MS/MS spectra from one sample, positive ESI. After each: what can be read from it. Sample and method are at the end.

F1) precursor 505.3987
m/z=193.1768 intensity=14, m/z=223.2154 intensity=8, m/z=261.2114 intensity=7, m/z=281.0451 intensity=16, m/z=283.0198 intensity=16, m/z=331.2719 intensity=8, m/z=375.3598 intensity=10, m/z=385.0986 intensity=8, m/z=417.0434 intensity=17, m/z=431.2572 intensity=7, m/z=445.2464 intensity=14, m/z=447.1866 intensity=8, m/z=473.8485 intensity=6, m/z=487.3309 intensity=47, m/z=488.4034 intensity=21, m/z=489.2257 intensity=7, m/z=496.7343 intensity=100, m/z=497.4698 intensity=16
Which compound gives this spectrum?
Best ion formula, uncertain: C30H53N2O4+. A better scan would help confirm this. Some main peaks are unassigned, so the spectrum may be mixed. It comes off at 15.4 min.

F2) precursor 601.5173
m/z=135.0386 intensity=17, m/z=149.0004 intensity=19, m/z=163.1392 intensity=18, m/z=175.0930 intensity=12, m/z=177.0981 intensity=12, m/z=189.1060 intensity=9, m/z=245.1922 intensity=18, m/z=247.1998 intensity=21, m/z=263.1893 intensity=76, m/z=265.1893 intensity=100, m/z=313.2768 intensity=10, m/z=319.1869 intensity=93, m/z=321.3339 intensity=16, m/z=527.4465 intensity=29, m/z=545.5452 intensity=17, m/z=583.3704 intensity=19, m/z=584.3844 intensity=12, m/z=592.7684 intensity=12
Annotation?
Best ion formula, uncertain: C39H69O4+. A better scan would help confirm this. Some main peaks are unassigned, so the spectrum may be mixed. It comes off at 15.4 min.

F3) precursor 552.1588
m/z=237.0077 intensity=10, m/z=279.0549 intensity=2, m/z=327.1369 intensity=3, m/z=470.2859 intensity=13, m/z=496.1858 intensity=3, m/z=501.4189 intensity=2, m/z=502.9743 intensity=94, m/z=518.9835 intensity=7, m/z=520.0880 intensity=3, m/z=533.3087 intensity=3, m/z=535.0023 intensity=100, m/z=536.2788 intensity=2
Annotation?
Likely siloxane background ion. A better scan would help confirm this. (p = 0.93). It comes off at 15.4 min.

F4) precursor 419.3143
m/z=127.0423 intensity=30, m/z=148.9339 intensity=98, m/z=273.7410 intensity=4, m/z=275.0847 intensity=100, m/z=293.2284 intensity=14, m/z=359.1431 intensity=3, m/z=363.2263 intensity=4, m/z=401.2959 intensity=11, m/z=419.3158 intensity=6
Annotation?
Composition C26H43O4+; not identified further. A better scan would help confirm this. Some main peaks are unassigned, so the spectrum may be mixed. It comes off at 15.0 min.

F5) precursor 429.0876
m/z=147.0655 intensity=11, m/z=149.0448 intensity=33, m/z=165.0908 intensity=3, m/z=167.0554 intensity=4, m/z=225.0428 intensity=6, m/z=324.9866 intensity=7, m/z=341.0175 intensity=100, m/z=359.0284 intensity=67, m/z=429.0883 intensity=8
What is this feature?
Likely siloxane background ion. (p = 0.95). It comes off at 15.1 min.

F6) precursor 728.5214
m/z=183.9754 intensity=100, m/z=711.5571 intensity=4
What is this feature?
Best ion formula, uncertain: C40H75NO8P+. A better scan would help confirm this. It comes off at 15.3 min.

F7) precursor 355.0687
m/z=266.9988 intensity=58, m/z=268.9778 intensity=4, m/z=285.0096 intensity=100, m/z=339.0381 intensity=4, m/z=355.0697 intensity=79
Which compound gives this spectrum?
Likely siloxane background ion. (p = 0.95). It comes off at 15.1 min.

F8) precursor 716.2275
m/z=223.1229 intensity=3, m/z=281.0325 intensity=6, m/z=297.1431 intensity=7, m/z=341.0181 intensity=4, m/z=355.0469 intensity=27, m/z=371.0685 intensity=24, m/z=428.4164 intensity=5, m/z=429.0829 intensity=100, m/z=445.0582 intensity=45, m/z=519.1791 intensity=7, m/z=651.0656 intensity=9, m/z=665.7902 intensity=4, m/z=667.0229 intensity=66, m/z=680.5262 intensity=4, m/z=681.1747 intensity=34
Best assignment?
Likely siloxane background ion. A better scan would help confirm this. (p = 0.93). It comes off at 15.0 min.

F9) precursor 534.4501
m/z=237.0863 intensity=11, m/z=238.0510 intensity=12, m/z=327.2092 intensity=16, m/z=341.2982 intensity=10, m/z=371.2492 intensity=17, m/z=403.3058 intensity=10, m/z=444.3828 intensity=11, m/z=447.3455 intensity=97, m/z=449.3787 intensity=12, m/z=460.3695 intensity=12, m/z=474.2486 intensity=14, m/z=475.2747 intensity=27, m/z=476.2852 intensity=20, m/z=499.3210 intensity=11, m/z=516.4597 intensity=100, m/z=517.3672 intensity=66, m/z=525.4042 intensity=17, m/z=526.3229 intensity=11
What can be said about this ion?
Best ion formula, uncertain: C33H60NO4+. Some main peaks are unassigned, so the spectrum may be mixed. It comes off at 15.4 min.

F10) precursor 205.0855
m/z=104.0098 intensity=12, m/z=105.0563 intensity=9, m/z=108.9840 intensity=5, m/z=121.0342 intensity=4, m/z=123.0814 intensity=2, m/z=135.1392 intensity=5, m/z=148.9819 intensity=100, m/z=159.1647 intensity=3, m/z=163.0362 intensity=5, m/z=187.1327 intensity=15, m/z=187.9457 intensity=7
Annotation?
Best ion formula, uncertain: C12H13O3+. A better scan would help confirm this. Some main peaks are unassigned, so the spectrum may be mixed. It comes off at 14.8 min.

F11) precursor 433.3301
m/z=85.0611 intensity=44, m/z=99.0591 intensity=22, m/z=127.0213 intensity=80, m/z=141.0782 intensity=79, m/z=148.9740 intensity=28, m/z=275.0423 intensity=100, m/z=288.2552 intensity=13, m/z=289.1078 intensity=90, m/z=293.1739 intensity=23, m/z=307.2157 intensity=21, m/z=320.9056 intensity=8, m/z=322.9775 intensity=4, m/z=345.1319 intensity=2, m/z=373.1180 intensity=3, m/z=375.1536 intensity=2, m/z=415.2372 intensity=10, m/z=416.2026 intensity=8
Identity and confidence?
Best ion formula, uncertain: C27H45O4+. A better scan would help confirm this. Some main peaks are unassigned, so the spectrum may be mixed. It comes off at 14.7 min.

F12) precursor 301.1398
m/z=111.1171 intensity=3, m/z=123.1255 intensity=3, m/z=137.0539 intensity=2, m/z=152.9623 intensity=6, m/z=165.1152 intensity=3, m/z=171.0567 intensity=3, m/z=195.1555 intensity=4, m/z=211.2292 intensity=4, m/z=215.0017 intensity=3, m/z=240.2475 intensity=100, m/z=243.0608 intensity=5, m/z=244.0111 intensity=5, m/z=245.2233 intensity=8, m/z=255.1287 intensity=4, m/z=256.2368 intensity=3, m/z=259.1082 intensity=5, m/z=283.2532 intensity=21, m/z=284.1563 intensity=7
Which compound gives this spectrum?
Composition C16H22NaO4+; not identified further. Another ion of the same compound would help confirm this. It comes off at 15.4 min.

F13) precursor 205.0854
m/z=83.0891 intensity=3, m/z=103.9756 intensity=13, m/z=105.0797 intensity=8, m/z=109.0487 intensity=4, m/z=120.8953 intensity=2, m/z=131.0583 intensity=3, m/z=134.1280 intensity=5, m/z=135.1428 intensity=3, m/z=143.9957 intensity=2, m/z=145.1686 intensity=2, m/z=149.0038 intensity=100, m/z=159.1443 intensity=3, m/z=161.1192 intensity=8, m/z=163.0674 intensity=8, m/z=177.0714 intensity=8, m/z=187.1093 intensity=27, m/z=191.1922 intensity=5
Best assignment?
Best ion formula, uncertain: C12H13O3+. A better scan would help confirm this. Some main peaks are unassigned, so the spectrum may be mixed. It comes off at 14.5 min.

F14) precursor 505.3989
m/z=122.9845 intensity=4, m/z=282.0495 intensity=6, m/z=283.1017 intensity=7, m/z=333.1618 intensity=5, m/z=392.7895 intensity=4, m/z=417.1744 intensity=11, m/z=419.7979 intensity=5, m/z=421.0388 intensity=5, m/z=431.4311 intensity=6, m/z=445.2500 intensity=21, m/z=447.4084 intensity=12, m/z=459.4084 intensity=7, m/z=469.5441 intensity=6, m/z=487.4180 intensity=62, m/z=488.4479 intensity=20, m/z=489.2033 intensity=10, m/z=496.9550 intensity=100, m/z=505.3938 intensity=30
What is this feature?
Best ion formula, uncertain: C30H53N2O4+. A better scan would help confirm this. Some main peaks are unassigned, so the spectrum may be mixed. It comes off at 14.9 min.

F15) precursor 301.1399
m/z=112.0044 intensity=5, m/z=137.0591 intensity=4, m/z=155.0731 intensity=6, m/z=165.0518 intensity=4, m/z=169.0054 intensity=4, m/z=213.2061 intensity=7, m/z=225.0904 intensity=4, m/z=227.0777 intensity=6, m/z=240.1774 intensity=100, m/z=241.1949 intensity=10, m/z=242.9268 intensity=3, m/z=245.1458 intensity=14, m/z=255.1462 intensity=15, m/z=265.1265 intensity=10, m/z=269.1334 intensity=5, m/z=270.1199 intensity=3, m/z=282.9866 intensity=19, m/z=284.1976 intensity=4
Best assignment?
Composition C16H22NaO4+; not identified further. Another ion of the same compound would help confirm this. It comes off at 14.6 min.

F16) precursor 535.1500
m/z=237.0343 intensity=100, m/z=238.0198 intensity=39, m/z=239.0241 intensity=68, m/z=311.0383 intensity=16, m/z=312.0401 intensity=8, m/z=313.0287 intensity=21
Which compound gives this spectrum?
Ranked ion formulas (unconfirmed): C19H27N4O14+ 0.09. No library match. It comes off at 14.3 min.

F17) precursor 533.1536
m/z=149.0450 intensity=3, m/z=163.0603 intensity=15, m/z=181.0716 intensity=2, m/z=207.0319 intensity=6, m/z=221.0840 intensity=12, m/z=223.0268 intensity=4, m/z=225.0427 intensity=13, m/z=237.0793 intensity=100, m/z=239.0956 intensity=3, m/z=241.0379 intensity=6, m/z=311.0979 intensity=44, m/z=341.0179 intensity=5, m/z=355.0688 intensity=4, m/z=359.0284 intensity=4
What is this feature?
Ranked ion formulas (unconfirmed): C20H29N4O11S+ 0.28. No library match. It comes off at 14.4 min.

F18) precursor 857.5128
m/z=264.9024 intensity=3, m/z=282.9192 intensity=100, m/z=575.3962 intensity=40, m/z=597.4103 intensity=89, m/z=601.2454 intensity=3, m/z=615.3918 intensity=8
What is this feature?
Composition C43H79NaO13P+; not identified further. A better scan would help confirm this. It comes off at 15.1 min.

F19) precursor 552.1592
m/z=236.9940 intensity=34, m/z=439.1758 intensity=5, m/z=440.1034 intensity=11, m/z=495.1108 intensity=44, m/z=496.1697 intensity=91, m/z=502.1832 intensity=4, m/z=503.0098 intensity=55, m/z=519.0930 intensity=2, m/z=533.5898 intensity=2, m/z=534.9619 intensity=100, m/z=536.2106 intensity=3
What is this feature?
Likely siloxane background ion. A better scan would help confirm this. (p = 0.93). It comes off at 15.1 min.

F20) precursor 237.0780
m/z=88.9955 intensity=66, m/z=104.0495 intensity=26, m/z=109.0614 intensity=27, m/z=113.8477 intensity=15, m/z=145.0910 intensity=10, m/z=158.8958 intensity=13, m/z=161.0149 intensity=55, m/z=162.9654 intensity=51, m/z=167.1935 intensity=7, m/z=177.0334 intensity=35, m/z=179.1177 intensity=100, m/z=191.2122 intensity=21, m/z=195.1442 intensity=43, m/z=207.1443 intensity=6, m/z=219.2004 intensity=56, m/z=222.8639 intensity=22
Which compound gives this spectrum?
Best ion formula, uncertain: C12H14ClN2O+. A better scan would help confirm this. Some main peaks are unassigned, so the spectrum may be mixed. It comes off at 14.2 min.

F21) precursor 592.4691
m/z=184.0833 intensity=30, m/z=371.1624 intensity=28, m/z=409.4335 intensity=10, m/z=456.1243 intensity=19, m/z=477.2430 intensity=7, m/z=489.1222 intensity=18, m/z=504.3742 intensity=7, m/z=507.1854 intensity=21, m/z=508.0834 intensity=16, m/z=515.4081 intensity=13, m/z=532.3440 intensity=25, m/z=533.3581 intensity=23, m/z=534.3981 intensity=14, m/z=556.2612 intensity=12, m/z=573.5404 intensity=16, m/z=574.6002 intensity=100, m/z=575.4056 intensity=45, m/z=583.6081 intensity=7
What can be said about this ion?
Composition C32H67NO6P+; not identified further. A better scan would help confirm this. Some main peaks are unassigned, so the spectrum may be mixed. It comes off at 14.6 min.

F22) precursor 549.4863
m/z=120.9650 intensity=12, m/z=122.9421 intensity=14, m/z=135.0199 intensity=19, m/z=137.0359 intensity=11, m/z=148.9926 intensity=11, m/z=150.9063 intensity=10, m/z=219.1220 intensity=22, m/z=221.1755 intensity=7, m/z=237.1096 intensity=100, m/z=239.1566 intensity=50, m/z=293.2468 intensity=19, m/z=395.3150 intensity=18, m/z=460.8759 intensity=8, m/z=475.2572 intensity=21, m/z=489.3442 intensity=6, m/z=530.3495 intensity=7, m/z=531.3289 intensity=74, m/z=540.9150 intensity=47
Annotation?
Composition C35H65O4+; not identified further. A better scan would help confirm this. Some main peaks are unassigned, so the spectrum may be mixed. It comes off at 14.6 min.

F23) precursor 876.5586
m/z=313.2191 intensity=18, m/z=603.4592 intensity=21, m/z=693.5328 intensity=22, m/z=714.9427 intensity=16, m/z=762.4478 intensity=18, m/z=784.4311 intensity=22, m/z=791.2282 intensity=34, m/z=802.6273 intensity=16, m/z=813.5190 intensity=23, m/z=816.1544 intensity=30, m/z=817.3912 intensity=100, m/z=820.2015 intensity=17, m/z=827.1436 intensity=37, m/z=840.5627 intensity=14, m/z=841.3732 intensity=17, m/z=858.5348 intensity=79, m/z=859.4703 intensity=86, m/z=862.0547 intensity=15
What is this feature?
Best ion formula, uncertain: C45H83NO13P+. A better scan would help confirm this. Some main peaks are unassigned, so the spectrum may be mixed. It comes off at 14.9 min.

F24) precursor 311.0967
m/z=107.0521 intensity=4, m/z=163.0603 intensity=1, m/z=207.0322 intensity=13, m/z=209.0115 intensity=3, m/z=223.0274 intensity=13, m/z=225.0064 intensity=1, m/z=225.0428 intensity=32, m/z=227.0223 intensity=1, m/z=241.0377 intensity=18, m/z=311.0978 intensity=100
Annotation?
Likely siloxane background ion. (p = 0.95). It comes off at 14.3 min.

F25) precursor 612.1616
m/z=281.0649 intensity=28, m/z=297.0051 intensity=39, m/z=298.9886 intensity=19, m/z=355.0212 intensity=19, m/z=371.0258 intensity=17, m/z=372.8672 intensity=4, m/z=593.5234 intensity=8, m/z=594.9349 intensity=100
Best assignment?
Likely siloxane background ion. A better scan would help confirm this. (p = 0.93). It comes off at 14.3 min.

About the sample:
Organism: Homo sapiens
Instrument: LTQ Velos ETD
Sample: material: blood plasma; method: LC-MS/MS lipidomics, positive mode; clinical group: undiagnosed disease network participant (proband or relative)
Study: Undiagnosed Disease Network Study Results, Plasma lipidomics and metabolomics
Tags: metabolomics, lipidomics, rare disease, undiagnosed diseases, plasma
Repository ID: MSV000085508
